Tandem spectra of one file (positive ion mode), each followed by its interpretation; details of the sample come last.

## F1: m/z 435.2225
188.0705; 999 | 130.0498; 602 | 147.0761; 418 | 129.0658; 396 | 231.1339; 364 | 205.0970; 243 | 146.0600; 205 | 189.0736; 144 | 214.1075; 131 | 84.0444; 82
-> Ion formula probably C21H31N4O6+. Estimated probability 0.51. Retention time: 0.8 min.
Peaks:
231.1339 C10H19N2O4+
214.1075 C10H16NO4+
205.0970 C11H13N2O2+
188.0705 C11H10NO2+
147.0761 C5H11N2O3+
146.0600 C9H8NO+
130.0498 C5H8NO3+
129.0658 C5H9N2O2+
84.0444 C4H6NO+

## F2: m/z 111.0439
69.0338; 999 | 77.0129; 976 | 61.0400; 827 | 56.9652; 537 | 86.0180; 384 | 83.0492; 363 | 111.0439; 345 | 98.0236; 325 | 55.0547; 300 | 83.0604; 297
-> Likely formula C6H6O2 ([M+H]+, ion C6H7O2+). Retention time: 0.8 min.

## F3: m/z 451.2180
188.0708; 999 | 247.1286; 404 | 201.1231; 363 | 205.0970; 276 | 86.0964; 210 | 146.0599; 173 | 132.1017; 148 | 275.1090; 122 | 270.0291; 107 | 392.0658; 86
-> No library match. No formula scored well. Small ions: 132.1017 C6H14NO2+, 86.0964 C5H12N+. Often a marker: 86.0964 (leucine or isoleucine immonium); isomers are possible. Retention time: 0.8 min.

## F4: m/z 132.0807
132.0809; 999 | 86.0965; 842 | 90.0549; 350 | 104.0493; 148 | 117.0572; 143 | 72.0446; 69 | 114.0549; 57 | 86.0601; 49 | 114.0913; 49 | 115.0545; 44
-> Ion formula probably C9H10N+. Retention time: 0.8 min.

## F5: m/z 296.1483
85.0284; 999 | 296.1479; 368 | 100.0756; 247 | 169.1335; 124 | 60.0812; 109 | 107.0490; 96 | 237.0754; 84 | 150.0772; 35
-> Likely formula C15H21NO5 ([M+H]+, ion C15H22NO5+). Estimated probability 0.86. Retention time: 0.8 min.
Chance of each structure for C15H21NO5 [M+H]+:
4-hydroxyphenylacetoylcarnitine, C[N+](C)(C)CC(CC(=O)[O-])OC(=O)Cc1ccc(O)cc1, p=0.26
other, p=0.74
Peaks:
296.1479 C15H22NO5+ (precursor)
237.0754 C12H13O5+ loss of C3H9N
107.0490 C7H7O+ loss of C8H15NO4
100.0756 C5H10NO+ loss of C10H12O4
85.0284 C4H5O2+
60.0812 C3H10N+

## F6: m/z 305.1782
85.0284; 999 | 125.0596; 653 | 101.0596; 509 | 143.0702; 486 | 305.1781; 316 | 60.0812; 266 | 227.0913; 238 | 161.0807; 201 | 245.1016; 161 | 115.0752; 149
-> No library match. No formula scored well. Small ions: 161.0807 C7H13O4+, 143.0702 C7H11O3+, 115.0752 C6H11O2+, 101.0596 C5H9O2+, 85.0284 C4H5O2+, 60.0812 C3H10N+. Often a marker: 85.0284 (the acylcarnitine marker); isomers are possible. Retention time: 0.8 min.

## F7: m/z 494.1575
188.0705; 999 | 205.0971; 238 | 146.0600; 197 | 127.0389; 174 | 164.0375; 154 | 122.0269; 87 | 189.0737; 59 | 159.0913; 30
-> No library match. Formula candidates: C22H28N3O8S+ (score 0.08, explains 97%). Small ions: 127.0389 C6H7O3+. Retention time: 0.9 min.

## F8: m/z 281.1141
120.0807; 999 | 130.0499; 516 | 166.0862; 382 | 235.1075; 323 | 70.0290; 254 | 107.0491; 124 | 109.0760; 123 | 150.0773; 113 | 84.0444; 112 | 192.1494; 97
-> [M+H]+ of C13H16N2O5; best candidate, uncertain: beta-aspartyl-phenylalanine, NC(CC(=O)NC(Cc1ccccc1)C(=O)O)C(=O)O. Estimated probability 0.55. Retention time: 0.9 min.
Chance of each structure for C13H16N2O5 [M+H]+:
beta-aspartyl-phenylalanine, NC(CC(=O)NC(Cc1ccccc1)C(=O)O)C(=O)O, p=0.55
Asp-Phe, NC(CC(=O)O)C(=O)NC(Cc1ccccc1)C(=O)O, p=0.05
other, p=0.40
Peaks:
235.1075 C12H15N2O3+ loss of CH2O2
166.0862 C9H12NO2+ loss of C4H5NO3
130.0499 C5H8NO3+ loss of C8H9NO2
120.0807 C8H10N+ loss of C5H7NO5
109.0760 C6H9N2+ loss of C7H8O5
107.0491 C7H7O+ loss of C6H10N2O4
84.0444 C4H6NO+ loss of C9H11NO4
70.0290 C3H4NO+

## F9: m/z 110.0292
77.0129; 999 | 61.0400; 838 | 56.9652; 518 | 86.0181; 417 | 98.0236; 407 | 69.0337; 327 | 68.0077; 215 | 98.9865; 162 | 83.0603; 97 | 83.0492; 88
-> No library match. No formula scored well. Retention time: 0.9 min.

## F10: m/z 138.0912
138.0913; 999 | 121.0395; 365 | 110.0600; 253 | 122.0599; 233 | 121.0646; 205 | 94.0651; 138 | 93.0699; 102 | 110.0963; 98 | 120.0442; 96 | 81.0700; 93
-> Ion formula C8H12NO+; adduct and structure open. Estimated probability 0.99. Retention time: 0.9 min.
Peaks:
138.0913 C8H12NO+ (precursor)
122.0599 C7H8NO+ loss of CH4
121.0646 C8H9O+ loss of NH3
110.0963 C7H12N+ loss of CO
110.0600 C6H8NO+ loss of C2H4
94.0651 C6H8N+ loss of C2H4O
93.0699 C7H9+ loss of CH3NO
81.0700 C6H9+ loss of C2H3NO

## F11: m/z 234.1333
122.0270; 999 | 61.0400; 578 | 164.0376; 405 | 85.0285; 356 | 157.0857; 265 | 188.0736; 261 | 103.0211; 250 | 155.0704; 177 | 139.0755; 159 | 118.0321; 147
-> Ion formula C10H20NO5+; adduct and structure open. This scan alone may not settle the call. Some main peaks are unassigned, so the spectrum may be mixed. Retention time: 0.9 min.

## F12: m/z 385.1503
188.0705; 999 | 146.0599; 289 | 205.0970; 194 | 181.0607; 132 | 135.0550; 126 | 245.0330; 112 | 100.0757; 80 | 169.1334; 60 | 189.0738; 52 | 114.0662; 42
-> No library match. Formula candidates: C19H21N4O5+ (score 0.54, explains 89%). If right, neutral C19H20N4O5, [M+H]+. If C19H21N4O5+: assigned ions: 205.0970 C11H13N2O2+, 188.0705 C11H10NO2+, 181.0607 C8H9N2O3+, 146.0599 C9H8NO+, 135.0550 C7H7N2O+, 114.0662 C4H8N3O+, 100.0757 C5H10NO+. Retention time: 0.9 min.

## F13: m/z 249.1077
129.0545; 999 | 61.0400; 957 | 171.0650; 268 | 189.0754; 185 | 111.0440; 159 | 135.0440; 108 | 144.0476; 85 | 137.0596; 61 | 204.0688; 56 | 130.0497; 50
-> Likely formula C9H16N2O6 ([M+H]+, ion C9H17N2O6+). Estimated probability 0.74. Retention time: 0.9 min.
Peaks:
189.0754 C8H13O5+ loss of CH4N2O
171.0650 C8H11O4+ loss of CH6N2O2
137.0596 C8H9O2+ loss of CH8N2O4
135.0440 C8H7O2+ loss of CH10N2O4
130.0497 C5H8NO3+ loss of C4H9NO3
129.0545 C6H9O3+ loss of C3H8N2O3
111.0440 C6H7O2+ loss of C3H10N2O4

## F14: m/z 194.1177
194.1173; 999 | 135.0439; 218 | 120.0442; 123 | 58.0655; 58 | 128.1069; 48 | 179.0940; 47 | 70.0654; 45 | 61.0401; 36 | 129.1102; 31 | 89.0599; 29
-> Likely formula C11H15NO2 ([M+H]+, ion C11H16NO2+). Estimated probability 0.90. Retention time: 0.9 min.
Peaks:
194.1173 C11H16NO2+ (precursor)
179.0940 C10H13NO2+•
135.0439 C8H7O2+ loss of C3H9N
128.1069 C7H14NO+ loss of C4H2O
120.0442 C7H6NO+ loss of C4H10O
70.0654 C4H8N+ loss of C7H8O2
58.0655 C3H8N+ loss of C8H8O2

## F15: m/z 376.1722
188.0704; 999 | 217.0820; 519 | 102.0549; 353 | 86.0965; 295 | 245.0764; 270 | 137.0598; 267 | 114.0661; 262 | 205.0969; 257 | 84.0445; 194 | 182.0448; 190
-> Tentatively Leu-Asp-Glu, CC(C)CC(N)C(=O)NC(CC(=O)O)C(=O)NC(CCC(=O)O)C(=O)O or a related isomer (C15H25N3O8, [M+H]+). Likely class: Polypeptides. Estimated probability 0.51. Retention time: 0.9 min.
Peaks:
245.0764 C9H13N2O6+ loss of C6H13NO2
217.0820 C8H13N2O5+ loss of C7H13NO3
205.0969 C11H13N2O2+ loss of C4H13NO6
188.0704 C11H10NO2+ loss of C4H16N2O6
182.0448 C8H8NO4+ loss of C7H18N2O4
137.0598 C8H9O2+
114.0661 C4H8N3O+
102.0549 C4H8NO2+
86.0965 C5H12N+
84.0445 C4H6NO+

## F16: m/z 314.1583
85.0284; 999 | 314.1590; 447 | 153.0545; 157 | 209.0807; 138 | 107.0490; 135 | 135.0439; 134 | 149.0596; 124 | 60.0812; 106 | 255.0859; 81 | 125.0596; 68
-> Likely formula C15H23NO6 ([M+H]+, ion C15H24NO6+). Likely class: Fatty Acyls. Estimated probability 0.93. Retention time: 0.9 min.
Peaks:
314.1590 C15H24NO6+ (precursor)
255.0859 C12H15O6+ loss of C3H9N
209.0807 C11H13O4+ loss of C4H11NO2
153.0545 C8H9O3+ loss of C7H15NO3
149.0596 C9H9O2+ loss of C6H15NO4
135.0439 C8H7O2+ loss of C7H17NO4
125.0596 C7H9O2+ loss of C8H15NO4
107.0490 C7H7O+
85.0284 C4H5O2+
60.0812 C3H10N+

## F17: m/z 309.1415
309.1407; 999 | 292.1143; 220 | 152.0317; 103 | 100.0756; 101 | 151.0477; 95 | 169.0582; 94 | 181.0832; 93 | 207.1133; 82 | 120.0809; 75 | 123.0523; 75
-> Likely formula C13H22N2O5 ([M+Na]+, ion C13H22N2NaO5+). Estimated probability 0.76. Retention time: 0.9 min.
Peaks:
309.1407 C13H22N2NaO5+ (precursor)
292.1143 C13H19NNaO5+ loss of NH3
207.1133 C11H15N2O2+ loss of C2H7NaO3
181.0832 C8H14NaO3+ loss of C5H8N2O2
169.0582 C5H10N2NaO3+ loss of C8H12O2
152.0317 C5H7NNaO3+ loss of C8H15NO2
151.0477 C5H8N2NaO2+ loss of C8H14O3
123.0523 C4H8N2NaO+ loss of C9H14O4
120.0809 C8H10N+ loss of C5H12NNaO5
100.0756 C5H10NO+

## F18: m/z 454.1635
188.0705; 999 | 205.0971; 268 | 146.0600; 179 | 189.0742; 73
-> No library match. Formula candidates: C20H28N3O7S+ (score 0.76, explains 100%). If right, neutral C20H27N3O7S, [M+H]+. If C20H28N3O7S+: main product ions: 205.0971 C11H13N2O2+, 188.0705 C11H10NO2+, 146.0600 C9H8NO+. Retention time: 0.9 min.

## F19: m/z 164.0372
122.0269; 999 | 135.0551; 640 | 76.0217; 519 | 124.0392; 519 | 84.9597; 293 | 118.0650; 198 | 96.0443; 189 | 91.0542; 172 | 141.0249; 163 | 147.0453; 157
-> Likely formula C5H9NO3S ([M+H]+, ion C5H10NO3S+). Some main peaks are unassigned, so the spectrum may be mixed. Retention time: 1.0 min.

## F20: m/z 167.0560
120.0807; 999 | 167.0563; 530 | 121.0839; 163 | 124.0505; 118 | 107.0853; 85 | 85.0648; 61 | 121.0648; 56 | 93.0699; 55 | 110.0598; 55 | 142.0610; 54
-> Likely formula C6H6N4O2 ([M+H]+, ion C6H7N4O2+). Some main peaks are unassigned, so the spectrum may be mixed. Retention time: 1.0 min.

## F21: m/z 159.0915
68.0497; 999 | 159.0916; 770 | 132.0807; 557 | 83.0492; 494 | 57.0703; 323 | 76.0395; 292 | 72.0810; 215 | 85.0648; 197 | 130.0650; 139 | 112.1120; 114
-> Ion formula probably C10H11N2+. Estimated probability 0.56. Retention time: 1.0 min.
Peaks:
159.0916 C10H11N2+ (precursor)
132.0807 C9H10N+ loss of HCN
130.0650 C9H8N+ loss of CH3N
68.0497 C4H6N+ loss of C6H5N

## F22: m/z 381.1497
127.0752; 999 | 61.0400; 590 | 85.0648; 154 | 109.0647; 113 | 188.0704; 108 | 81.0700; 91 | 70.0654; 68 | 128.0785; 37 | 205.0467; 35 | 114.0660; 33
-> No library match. No formula scored well. Small ions: 127.0752 C7H11O2+, 109.0647 C7H9O+, 85.0648 C5H9O+, 81.0700 C6H9+, 70.0654 C4H8N+. Retention time: 1.0 min.

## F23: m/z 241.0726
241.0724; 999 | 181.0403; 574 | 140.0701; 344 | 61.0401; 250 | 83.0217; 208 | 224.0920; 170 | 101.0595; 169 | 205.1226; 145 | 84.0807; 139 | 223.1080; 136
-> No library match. No formula scored well. Small ions: 101.0595 C5H9O2+, 84.0807 C5H10N+. Often a marker: 84.0807 (lysine or pipecolate immonium); isomers are possible. Retention time: 1.0 min.

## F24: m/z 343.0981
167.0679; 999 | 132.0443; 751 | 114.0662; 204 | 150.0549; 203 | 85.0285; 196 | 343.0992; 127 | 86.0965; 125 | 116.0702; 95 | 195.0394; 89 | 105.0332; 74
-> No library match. No formula scored well. Small ions: 116.0702 C5H10NO2+, 114.0662 C4H8N3O+, 86.0965 C5H12N+, 85.0285 C4H5O2+. Retention time: 1.0 min.

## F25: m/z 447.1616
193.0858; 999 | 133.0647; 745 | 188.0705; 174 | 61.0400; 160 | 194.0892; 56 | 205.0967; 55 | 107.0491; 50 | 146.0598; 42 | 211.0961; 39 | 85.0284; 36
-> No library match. No formula scored well. Retention time: 1.0 min.

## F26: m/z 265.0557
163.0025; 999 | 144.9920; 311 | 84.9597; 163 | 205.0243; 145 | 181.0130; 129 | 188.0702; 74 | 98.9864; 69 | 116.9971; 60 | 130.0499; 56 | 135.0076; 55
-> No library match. Formula candidates: C6H15N2NaO6P+ (score 0.20, explains 83%). Small ions: 130.0499 C5H8NO3+. Retention time: 1.0 min.

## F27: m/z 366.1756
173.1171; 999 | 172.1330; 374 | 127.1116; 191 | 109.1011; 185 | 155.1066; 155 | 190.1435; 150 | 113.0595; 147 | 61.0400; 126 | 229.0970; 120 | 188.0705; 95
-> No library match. No formula scored well. Mass differences fit C6H8O6 to 190.1435. Small ions: 173.1171 C9H17O3+, 172.1330 C9H18NO2+, 155.1066 C9H15O2+, 127.1116 C8H15O+, 113.0595 C6H9O2+, 109.1011 C8H13+. Retention time: 1.0 min.

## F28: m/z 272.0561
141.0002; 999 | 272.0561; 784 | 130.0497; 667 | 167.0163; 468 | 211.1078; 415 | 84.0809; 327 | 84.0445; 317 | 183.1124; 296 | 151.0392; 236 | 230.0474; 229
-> Likely formula C9H15NO5S ([M+Na]+, ion C9H15NNaO5S+). This scan alone may not settle the call. Estimated probability 0.75. Retention time: 1.0 min.
Peaks:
272.0561 C9H15NNaO5S+ (precursor)
230.0474 C9H12NO4S+ loss of H3NaO
167.0163 C8H7O2S+ loss of CH8NNaO3
151.0392 C8H7O3+ loss of CH8NNaO2S
141.0002 C6H5O2S+ loss of C3H10NNaO3
130.0497 C5H8NO3+ loss of C4H7NaO2S
84.0809 C5H10N+ loss of C4H5NaO5S
84.0445 C4H6NO+ loss of C5H9NaO4S

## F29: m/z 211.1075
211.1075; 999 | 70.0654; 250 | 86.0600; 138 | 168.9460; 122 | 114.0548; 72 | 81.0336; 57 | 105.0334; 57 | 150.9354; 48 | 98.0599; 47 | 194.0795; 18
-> Tentatively Cyclic-Pro-hyp, O=C1C2CC(O)CN2C(=O)C2CCCN12 or a related isomer (C10H14N2O3, [M+H]+). Estimated probability 0.58. Retention time: 1.0 min.
Chance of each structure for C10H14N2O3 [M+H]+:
Cyclic-Pro-hyp, O=C1C2CC(O)CN2C(=O)C2CCCN12, p=0.58
other, p=0.42
Peaks:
211.1075 C10H15N2O3+ (precursor)
114.0548 C5H8NO2+ loss of C5H7NO
105.0334 C7H5O+ loss of C3H10N2O2
98.0599 C5H8NO+ loss of C5H7NO2
86.0600 C4H8NO+ loss of C6H7NO2
81.0336 C5H5O+ loss of C5H10N2O2
70.0654 C4H8N+ loss of C6H7NO3

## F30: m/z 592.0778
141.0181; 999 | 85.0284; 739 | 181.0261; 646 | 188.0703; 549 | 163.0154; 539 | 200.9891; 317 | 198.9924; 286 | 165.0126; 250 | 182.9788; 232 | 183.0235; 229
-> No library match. No formula scored well. Small ions: 141.0181 C6H5O4+, 85.0284 C4H5O2+. Retention time: 1.0 min.

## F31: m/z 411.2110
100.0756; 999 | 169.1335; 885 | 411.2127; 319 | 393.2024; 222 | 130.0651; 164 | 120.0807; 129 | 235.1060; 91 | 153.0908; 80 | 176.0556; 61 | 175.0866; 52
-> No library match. Formula candidates: C19H28N6NaO3+ (score 0.64, explains 92%); C20H31N2O7+ (score 0.35, explains 86%). If right, neutral C19H28N6O3, [M+Na]+. If C19H28N6NaO3+: fragment formulas: 175.0866 C10H11N2O+, 169.1335 C9H17N2O+, 153.0908 C9H13O2+, 130.0651 C9H8N+, 120.0807 C8H10N+, 100.0756 C5H10NO+. Retention time: 1.0 min.

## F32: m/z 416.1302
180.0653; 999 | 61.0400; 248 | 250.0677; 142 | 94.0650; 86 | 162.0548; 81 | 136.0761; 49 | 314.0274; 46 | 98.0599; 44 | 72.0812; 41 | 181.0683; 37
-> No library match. Formula candidates: C16H22N3O10+ (score 0.31, explains 91%); C17H26N3O5S2+ (score 0.09, explains 95%). Small ions: 94.0650 C6H8N+. Retention time: 1.1 min.

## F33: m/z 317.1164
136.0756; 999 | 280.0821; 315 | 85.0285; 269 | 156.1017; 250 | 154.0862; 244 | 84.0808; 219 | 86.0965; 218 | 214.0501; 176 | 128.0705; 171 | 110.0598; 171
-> Ion formula probably C13H21N2O5S+. Estimated probability 0.69. Retention time: 1.1 min.
Peaks:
156.1017 C8H14NO2+ loss of C5H7NO3S
154.0862 C8H12NO2+ loss of C5H9NO3S
136.0756 C8H10NO+ loss of C5H11NO4S
128.0705 C6H10NO2+ loss of C7H11NO3S
110.0598 C6H8NO+
86.0965 C5H12N+
85.0285 C4H5O2+
84.0808 C5H10N+

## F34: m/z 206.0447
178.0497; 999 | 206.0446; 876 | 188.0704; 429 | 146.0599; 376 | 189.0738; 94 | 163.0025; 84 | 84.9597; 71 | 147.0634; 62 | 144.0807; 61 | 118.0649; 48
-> Likely xanthurenic acid, O=C(O)c1cc(O)c2cccc(O)c2n1 (C10H7NO4, [M+H]+). Estimated probability 0.75. Retention time: 1.1 min.
Chance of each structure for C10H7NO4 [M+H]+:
xanthurenic acid, O=C(O)c1cc(O)c2cccc(O)c2n1, p=0.75
other, p=0.25
Peaks:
206.0446 C10H8NO4+ (precursor)
178.0497 C9H8NO3+ loss of CO
118.0649 C8H8N+ loss of C2O4

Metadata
Species: Homo sapiens
Instrument: Q Exactive
Study design: Urine from children with or without type 1 diabetes and with normal weight or overweight was profiled by untargeted LC-MS/MS. The dataset served as a test set for Ion Identity Molecular Networking. Solvent blanks were included.
This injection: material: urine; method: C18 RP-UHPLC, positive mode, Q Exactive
Dataset: IIN - Seed Urine Data
Keywords: Urine, Diabetes, Human
